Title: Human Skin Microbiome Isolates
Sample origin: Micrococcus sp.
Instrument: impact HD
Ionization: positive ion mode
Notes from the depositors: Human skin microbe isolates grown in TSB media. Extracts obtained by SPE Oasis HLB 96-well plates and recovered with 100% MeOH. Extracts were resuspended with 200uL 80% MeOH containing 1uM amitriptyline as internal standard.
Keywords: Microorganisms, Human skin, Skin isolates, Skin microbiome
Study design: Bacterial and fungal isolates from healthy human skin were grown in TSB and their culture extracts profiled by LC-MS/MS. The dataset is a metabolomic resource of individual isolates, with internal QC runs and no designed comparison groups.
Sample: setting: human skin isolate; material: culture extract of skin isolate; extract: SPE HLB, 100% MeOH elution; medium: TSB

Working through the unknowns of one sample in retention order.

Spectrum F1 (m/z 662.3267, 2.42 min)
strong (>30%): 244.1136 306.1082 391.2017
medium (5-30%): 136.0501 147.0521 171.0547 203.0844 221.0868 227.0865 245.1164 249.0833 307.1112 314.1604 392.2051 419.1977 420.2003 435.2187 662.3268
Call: Low-mass fragments fit 136.0501 C6H6N3O+.

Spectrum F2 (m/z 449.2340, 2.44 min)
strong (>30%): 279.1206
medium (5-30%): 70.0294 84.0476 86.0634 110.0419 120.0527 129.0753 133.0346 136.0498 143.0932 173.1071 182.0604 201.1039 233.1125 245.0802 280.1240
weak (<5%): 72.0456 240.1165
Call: Low-mass fragments fit 173.1071 C11H13N2+, 143.0932 C5H11N4O+.

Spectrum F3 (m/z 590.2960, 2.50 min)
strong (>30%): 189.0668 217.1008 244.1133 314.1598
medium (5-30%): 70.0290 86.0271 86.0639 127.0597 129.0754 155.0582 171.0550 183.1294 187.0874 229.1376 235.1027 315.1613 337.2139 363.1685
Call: Low-mass fragments fit 70.0290 C3H4NO+.

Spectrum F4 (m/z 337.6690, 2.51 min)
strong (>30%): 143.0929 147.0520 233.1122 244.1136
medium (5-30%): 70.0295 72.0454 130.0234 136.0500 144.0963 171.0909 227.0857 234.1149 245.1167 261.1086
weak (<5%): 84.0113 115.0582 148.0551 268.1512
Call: Low-mass fragments fit 136.0500 C6H6N3O+.

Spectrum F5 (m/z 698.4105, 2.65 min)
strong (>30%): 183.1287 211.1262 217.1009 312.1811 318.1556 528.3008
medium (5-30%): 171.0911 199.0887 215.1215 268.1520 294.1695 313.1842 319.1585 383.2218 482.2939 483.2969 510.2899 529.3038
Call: Low-mass fragments fit 171.0911 C11H11N2+.

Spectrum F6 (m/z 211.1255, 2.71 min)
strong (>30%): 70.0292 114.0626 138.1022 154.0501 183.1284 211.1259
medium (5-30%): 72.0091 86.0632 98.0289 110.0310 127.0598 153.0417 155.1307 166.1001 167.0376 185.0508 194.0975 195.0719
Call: Mass differences fit NH3 to 194.0975.

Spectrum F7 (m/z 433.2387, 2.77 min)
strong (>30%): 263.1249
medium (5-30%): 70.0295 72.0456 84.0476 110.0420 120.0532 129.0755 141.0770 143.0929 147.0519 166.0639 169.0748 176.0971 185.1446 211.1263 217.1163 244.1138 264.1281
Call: Low-mass fragments fit 143.0929 C5H11N4O+, 141.0770 C5H9N4O+.

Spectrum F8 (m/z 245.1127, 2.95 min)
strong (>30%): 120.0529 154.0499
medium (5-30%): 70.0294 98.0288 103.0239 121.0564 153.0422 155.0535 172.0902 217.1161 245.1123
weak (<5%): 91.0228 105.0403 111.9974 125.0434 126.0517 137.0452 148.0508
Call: Mass differences fit C3H9NO2 to 154.0499. Low-mass fragments fit 154.0499 C7H8NO3+.

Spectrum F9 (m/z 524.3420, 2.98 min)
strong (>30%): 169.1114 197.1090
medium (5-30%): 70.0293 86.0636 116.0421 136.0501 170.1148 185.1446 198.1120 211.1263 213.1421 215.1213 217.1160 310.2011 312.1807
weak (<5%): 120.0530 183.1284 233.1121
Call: Low-mass fragments fit 136.0501 C6H6N3O+, 70.0293 C3H4NO+.

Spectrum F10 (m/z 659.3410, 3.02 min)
strong (>30%): 169.0751 [C11H9N2+] 227.0859 [C18H11+] 344.1724 [C17H22N5O3+] 659.3411 [C32H47N6O9+ precursor]
medium (5-30%): 70.0295 [C3H4NO+] 120.0530 141.0772 [C5H9N4O+] 199.0887 217.1158 228.0888 229.1014 [C18H13+] 245.1104 247.1138 298.1425 316.1551 326.1605 345.1754 491.2464 [C19H35N6O9+ (C13H12 lost)]
Call: Tentative composition C32H47N6O9+. This spectrum alone may not be enough to confirm it. Confidence 0.76.
Chance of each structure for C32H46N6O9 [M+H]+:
0.17 CC(N)C(=O)N1CCCC1C(=O)NC(Cc1ccccc1)C(=O)N1CCCC1C(=O)NC(CCC(=O)O)C(=O)NC(C(=O)O)C(C)C (in silico)
0.83 none of these

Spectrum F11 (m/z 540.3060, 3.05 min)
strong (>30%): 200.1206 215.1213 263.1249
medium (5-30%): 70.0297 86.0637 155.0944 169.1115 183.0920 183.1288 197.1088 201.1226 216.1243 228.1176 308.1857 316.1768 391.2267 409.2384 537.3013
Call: Unassigned.

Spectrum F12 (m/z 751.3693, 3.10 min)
strong (>30%): 166.0638 169.1116 197.1092 233.1123 261.1092 [C11H13N6O2+] 263.1248 [C11H15N6O2+] 326.1611 [C17H20N5O2+] 344.1733 360.1841 489.2312 [C19H33N6O9+] 490.2335 751.3685 [C38H51N6O10+ precursor]
medium (5-30%): 136.0501 [C6H6N3O+] 209.0739 227.0864 343.1877 [C17H23N6O2+] 461.2354 [C18H33N6O8+] 588.3028 [C29H42N5O8+ (C9H9NO2 lost)]
Call: Tentative composition C38H51N6O10+. This spectrum alone may not be enough to confirm it. Confidence 0.63.
Chance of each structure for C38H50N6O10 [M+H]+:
0.42 CC(C)C(NC(=O)C1CCCN1C(=O)C(N)Cc1ccc(O)cc1)C(=O)NC(CCC(=O)O)C(=O)N1CCCC1C(=O)NC(Cc1ccccc1)C(=O)O
0.58 none of these

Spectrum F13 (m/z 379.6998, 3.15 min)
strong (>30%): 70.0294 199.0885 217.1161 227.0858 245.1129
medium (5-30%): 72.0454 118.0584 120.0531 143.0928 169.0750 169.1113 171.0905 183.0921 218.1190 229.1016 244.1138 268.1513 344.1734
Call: Low-mass fragments fit 143.0928 C5H11N4O+.

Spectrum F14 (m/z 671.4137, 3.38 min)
strong (>30%): 473.2718 [C20H37N6O7+ (C15H18 lost)] 474.2747
medium (5-30%): 120.0530 217.1160 245.1131 [C10H17N2O5+] 279.1574 360.1835 376.2156 [C24H28N2O2+•] 377.2182
weak (<5%): 70.0293 126.0279 167.0957 171.1273 195.0933 199.1249 263.1255 342.1718 [C21H20N5+] 475.2774
Call: Tentative composition C35H55N6O7+. This spectrum alone may not be enough to confirm it. Confidence 0.56.

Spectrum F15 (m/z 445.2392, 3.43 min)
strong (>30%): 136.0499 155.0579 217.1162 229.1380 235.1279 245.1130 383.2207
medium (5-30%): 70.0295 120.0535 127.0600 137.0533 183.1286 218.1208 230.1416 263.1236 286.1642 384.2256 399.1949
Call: Reads as magnesium adduct ion (MgC17H38N2O8Na+). Confidence 0.53.

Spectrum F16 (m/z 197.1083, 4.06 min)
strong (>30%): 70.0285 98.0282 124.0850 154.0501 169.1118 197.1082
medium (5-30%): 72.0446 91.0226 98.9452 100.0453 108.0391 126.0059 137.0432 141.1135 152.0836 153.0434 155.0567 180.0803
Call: Mass differences fit CO to 169.1118.

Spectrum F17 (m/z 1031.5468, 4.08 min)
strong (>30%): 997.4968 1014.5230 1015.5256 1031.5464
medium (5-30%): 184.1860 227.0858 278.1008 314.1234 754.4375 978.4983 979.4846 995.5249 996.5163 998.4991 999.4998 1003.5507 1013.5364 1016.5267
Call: Mass differences fit H2O to 1013.5364, 2 H2O to 995.5249.

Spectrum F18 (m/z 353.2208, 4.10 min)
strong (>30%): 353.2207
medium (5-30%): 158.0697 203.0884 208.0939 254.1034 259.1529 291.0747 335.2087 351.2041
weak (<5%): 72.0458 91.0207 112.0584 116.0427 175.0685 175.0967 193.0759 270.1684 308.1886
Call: Mass differences fit H2O to 335.2087.

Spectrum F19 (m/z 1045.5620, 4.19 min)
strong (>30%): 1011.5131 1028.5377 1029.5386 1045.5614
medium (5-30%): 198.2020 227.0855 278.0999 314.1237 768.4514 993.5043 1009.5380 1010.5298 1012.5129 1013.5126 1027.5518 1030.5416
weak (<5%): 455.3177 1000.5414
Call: Mass differences fit H2O to 1027.5518, 2 H2O to 1009.5380.

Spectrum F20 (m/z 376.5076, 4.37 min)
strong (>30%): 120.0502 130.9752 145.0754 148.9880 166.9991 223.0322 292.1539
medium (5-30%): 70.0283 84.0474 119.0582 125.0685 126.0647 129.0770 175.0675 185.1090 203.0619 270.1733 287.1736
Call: Reads as inorganic or metal-containing ion. A better scan would help confirm this. Confidence 0.78.

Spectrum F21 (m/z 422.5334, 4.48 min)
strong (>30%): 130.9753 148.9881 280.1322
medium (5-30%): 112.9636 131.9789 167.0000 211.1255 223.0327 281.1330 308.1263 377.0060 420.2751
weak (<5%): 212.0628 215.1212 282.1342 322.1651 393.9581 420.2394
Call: Reads as inorganic or metal-containing ion. A better scan would help confirm this. Confidence 0.78.

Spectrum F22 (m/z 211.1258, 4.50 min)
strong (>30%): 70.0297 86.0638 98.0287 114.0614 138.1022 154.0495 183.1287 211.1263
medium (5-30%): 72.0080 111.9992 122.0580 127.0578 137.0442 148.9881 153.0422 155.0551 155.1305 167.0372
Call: Unknown.

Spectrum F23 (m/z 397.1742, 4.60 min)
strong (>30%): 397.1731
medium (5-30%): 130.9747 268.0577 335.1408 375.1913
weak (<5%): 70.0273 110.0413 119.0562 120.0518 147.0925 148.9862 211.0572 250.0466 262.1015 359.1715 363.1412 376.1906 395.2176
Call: Tentative composition C20H26N2NaO5+. A better scan would help confirm this.

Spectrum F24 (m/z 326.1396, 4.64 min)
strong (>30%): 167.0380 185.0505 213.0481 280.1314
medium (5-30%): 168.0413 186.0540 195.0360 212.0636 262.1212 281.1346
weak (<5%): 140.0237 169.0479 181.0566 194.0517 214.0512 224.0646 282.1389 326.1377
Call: Tentative composition C19H20NO4+. Some main peaks are unassigned, so the spectrum may be mixed.

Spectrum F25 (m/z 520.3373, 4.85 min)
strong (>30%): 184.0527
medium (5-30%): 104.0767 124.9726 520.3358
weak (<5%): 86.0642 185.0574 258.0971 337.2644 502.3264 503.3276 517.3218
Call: Tentative formulas, best first: C24H52NNaO7P+ (61% of fragment height).
